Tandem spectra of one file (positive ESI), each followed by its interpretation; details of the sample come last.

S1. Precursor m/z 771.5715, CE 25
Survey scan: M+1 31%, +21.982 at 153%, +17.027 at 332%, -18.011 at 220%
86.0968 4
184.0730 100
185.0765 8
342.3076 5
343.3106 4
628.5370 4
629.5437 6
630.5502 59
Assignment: The ion is C43H81NO8P+. Likely class: Glycerophospholipids. The selected precursor is its M+1 isotope peak. Estimated probability 0.98. Elutes at 10.5 min.

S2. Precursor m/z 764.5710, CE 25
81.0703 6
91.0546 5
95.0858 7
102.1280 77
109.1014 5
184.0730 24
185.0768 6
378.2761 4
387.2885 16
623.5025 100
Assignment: Small ions: 102.1280 C6H16N+, 95.0858 C7H11+, 81.0703 C6H9+. The spectrum may be mixed. Elutes at 10.5 min.

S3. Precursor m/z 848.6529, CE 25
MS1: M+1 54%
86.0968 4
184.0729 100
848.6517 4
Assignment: Likely formula C50H90NO7P ([M+H]+, ion C50H91NO7P+). Estimated probability 0.82. Elutes at 10.6 min.

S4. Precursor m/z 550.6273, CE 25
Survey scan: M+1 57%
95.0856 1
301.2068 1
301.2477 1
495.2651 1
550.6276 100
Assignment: Tentative composition C38H80N+. Elutes at 10.6 min.

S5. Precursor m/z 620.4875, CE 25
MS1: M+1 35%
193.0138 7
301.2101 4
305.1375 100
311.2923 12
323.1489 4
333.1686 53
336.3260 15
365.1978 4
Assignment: Tentatively 1-O,2-O-didecyl 4-O-octyl benzene-1,2,4-tricarboxylate, CCCCCCCCCCOC(=O)c1ccc(C(=O)OCCCCCCCC)cc1C(=O)OCCCCCCCCCC or a related isomer (C37H62O6, [M+NH4]+). Estimated probability 0.52. Elutes at 10.6 min.
Possible structures for C37H62O6 [M+NH4]+ (probability): 1-O,2-O-didecyl 4-O-octyl benzene-1,2,4-tricarboxylate, CCCCCCCCCCOC(=O)c1ccc(C(=O)OCCCCCCCC)cc1C(=O)OCCCCCCCCCC (19%); 1-O,4-O-didecyl 2-O-octyl benzene-1,2,4-tricarboxylate, CCCCCCCCCCOC(=O)c1ccc(C(=O)OCCCCCCCCCC)c(C(=O)OCCCCCCCC)c1 (6%); 2-O,4-O-didecyl 1-O-octyl benzene-1,2,4-tricarboxylate, CCCCCCCCCCOC(=O)c1ccc(C(=O)OCCCCCCCC)c(C(=O)OCCCCCCCCCC)c1 (3%); none of these (72%)

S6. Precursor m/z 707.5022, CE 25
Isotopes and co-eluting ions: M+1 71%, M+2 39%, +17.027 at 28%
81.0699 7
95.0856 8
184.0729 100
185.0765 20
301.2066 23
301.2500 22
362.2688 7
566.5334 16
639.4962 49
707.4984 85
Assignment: Small ions: 95.0856 C7H11+, 81.0699 C6H9+. Elutes at 10.7 min.

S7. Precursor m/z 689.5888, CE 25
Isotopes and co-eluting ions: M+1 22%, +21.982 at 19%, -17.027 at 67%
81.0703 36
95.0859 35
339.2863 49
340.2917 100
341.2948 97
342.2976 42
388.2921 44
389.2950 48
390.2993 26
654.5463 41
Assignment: Small ions: 95.0859 C7H11+, 81.0703 C6H9+. Elutes at 10.9 min.

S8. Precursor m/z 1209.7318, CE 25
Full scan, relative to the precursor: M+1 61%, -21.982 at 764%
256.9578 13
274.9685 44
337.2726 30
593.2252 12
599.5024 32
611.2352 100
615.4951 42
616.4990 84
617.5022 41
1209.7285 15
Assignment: Tentative composition C63H112NaO16P2+. This ion alone may not settle the call. Much of the strong signal is not assigned to this ion. Elutes at 11.0 min.

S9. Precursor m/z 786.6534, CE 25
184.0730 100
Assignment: Likely the lipid SM 40:2;O2 (C45H89N2O6P, [M+H]+). The selected precursor is its M+1 isotope peak. Estimated probability 0.85. The spectrum may be mixed. Elutes at 11.1 min.

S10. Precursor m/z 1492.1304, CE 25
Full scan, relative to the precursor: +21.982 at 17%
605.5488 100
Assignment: Tentative composition C82H161N2O16P2+. This ion alone may not settle the call. Much of the strong signal is not assigned to this ion. Elutes at 11.2 min.

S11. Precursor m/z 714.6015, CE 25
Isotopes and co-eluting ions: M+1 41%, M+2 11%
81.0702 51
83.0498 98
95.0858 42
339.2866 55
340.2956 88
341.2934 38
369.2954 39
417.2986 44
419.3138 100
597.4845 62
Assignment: Small ions: 95.0858 C7H11+, 83.0498 C5H7O+, 81.0702 C6H9+. Elutes at 11.3 min.

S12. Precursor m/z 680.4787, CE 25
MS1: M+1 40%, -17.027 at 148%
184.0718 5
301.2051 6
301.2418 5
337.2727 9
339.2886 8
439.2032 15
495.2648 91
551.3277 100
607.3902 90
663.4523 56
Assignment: Likely Tris(2,4-di-tert-butylphenyl)phosphate, CC(C)(C)c1ccc(OP(=O)(Oc2ccc(C(C)(C)C)cc2C(C)(C)C)Oc2ccc(C(C)(C)C)cc2C(C)(C)C)c(C(C)(C)C)c1 or a close isomer (C42H63O4P, [M+NH4]+). Likely class: Organic phosphoric acids and derivatives. Estimated probability 0.75. Elutes at 11.6 min.
Possible structures for C42H63O4P [M+NH4]+ (probability): Tris(2,4-di-tert-butylphenyl)phosphate, CC(C)(C)c1ccc(OP(=O)(Oc2ccc(C(C)(C)C)cc2C(C)(C)C)Oc2ccc(C(C)(C)C)cc2C(C)(C)C)c(C(C)(C)C)c1 (35%); tris(3,5-ditert-butylphenyl) phosphate, CC(C)(C)c1cc(OP(=O)(Oc2cc(C(C)(C)C)cc(C(C)(C)C)c2)Oc2cc(C(C)(C)C)cc(C(C)(C)C)c2)cc(C(C)(C)C)c1 (4%); none of these (61%)

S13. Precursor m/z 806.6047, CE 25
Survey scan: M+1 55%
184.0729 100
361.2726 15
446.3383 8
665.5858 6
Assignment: Tentative composition C47H85NO7P+. Estimated probability 0.89. Elutes at 11.7 min.

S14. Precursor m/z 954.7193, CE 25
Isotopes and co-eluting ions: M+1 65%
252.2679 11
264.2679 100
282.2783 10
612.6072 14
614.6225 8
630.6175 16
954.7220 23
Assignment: Neutral losses: C12H20O10 to 630.6175. Tentatively the lipid Hex2Cer 42:2;O2 (C54H101NO13, [M+H-H2O]+). Estimated probability 0.60. Elutes at 11.9 min.

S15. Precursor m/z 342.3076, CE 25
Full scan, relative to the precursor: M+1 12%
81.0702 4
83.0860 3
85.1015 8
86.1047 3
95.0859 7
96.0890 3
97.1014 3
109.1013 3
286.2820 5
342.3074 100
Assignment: Likely formula C21H40O3 ([M+H]+, ion C21H41O3+). The selected precursor is its M+1 isotope peak. Estimated probability 0.79. Elutes at 12.0 min.

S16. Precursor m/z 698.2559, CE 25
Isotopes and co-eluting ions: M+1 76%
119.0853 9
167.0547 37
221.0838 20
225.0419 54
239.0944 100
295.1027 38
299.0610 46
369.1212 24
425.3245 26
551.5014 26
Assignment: Reads as siloxane background ion. Estimated probability 0.95. Elutes at 12.1 min.

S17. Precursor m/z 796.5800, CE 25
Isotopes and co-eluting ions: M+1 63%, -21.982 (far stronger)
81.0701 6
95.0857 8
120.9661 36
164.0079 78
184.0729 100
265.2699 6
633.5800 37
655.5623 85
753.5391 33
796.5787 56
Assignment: Neutral losses: C2H8NO4P to 655.5623. Small ions: 95.0857 C7H11+, 81.0701 C6H9+. Elutes at 12.2 min.

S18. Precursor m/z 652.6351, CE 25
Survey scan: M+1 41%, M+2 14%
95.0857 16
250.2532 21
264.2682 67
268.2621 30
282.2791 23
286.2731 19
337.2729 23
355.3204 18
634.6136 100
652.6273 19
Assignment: Small ions: 95.0857 C7H11+. Elutes at 12.3 min.

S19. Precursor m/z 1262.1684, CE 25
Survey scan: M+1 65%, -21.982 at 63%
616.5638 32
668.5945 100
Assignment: Tentative composition C80H154N2NaO6+. This ion alone may not settle the call. Much of the strong signal is not assigned to this ion. Elutes at 12.3 min.

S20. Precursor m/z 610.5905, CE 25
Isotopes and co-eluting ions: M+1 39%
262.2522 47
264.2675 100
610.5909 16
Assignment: The ion is C42H76NO+. This ion alone may not settle the call. Elutes at 12.3 min.

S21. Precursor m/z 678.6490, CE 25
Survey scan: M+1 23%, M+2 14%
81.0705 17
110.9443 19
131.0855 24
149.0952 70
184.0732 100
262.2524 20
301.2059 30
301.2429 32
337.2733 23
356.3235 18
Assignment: Small ions: 131.0855 C10H11+, 81.0705 C6H9+. Elutes at 12.4 min.

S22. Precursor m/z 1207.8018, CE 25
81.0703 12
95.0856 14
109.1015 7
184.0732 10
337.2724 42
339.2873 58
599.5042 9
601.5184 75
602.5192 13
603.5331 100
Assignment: Small ions: 109.1015 C8H13+, 95.0856 C7H11+, 81.0703 C6H9+. Elutes at 12.5 min.

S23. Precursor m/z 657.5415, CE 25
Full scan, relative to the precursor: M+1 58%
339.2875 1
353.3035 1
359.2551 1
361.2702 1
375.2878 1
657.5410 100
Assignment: Tentative composition C40H74NaO5+. This scan alone may not settle the call. Estimated probability 0.71. Elutes at 12.6 min.

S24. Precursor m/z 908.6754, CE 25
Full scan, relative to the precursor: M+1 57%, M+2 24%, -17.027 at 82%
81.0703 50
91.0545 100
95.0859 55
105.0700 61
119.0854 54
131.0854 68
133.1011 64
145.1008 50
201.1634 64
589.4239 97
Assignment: Tentative composition C59H90NO6+. Elutes at 12.6 min.

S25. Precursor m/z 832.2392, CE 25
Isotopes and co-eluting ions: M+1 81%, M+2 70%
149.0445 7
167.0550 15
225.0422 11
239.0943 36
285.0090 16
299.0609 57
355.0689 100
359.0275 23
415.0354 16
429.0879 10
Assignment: Reads as siloxane background ion. Estimated probability 0.95. Elutes at 12.6 min.

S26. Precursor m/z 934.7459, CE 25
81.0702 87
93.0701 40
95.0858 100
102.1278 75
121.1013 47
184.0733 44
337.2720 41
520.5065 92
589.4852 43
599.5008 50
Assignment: Small ions: 102.1278 C6H16N+, 95.0858 C7H11+, 81.0702 C6H9+. Elutes at 12.6 min.

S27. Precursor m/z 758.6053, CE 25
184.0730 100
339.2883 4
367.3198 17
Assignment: Likely formula C43H84NO7P ([M+H]+, ion C43H85NO7P+). This scan alone may not settle the call. Estimated probability 0.91. The spectrum may be mixed. Elutes at 12.8 min.

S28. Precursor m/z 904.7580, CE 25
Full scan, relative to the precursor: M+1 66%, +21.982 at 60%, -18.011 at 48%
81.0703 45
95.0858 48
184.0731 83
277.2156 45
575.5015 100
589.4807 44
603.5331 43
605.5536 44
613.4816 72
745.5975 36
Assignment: Small ions: 95.0858 C7H11+, 81.0703 C6H9+. Elutes at 12.9 min.

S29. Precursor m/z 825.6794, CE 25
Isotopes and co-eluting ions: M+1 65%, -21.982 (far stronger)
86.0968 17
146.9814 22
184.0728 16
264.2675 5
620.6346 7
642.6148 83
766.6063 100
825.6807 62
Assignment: Neutral losses: C3H9N to 766.6063. Tentative composition C46H95N2NaO6P+. Estimated probability 0.65. Elutes at 12.9 min.

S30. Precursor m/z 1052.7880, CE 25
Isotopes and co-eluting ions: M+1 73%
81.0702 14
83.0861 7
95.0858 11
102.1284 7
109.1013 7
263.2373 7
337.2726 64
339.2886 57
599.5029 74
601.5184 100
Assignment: Small ions: 95.0858 C7H11+, 83.0861 C6H11+, 81.0702 C6H9+. Elutes at 13.0 min.

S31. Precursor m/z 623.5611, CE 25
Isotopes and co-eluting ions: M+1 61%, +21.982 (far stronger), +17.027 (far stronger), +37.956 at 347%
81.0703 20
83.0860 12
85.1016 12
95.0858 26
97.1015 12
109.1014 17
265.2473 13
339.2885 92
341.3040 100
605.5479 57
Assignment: The ion is C39H75O5+. Estimated probability 1.00. Elutes at 13.1 min.

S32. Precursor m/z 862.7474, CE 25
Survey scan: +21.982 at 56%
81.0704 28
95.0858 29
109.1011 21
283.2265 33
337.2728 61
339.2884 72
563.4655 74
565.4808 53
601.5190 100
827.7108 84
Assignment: Neutral losses: H2O + NH3 to 827.7108. Small ions: 109.1011 C8H13+, 95.0858 C7H11+, 81.0704 C6H9+. Elutes at 13.2 min.

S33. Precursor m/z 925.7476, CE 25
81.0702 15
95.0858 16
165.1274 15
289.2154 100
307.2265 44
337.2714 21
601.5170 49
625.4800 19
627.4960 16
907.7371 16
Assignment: Small ions: 95.0858 C7H11+, 81.0702 C6H9+. Elutes at 13.3 min.

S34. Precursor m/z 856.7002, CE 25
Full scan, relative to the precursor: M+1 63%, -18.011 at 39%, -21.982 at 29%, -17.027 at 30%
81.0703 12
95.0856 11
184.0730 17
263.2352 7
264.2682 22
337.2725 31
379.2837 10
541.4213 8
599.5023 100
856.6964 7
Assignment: Small ions: 95.0856 C7H11+, 81.0703 C6H9+. Elutes at 13.4 min.

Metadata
Mass spectrometer: Thermo Q Exactive Plus Orbitrap
Method: positive mode, reversed phase C18
Run type: pooled QC
Sample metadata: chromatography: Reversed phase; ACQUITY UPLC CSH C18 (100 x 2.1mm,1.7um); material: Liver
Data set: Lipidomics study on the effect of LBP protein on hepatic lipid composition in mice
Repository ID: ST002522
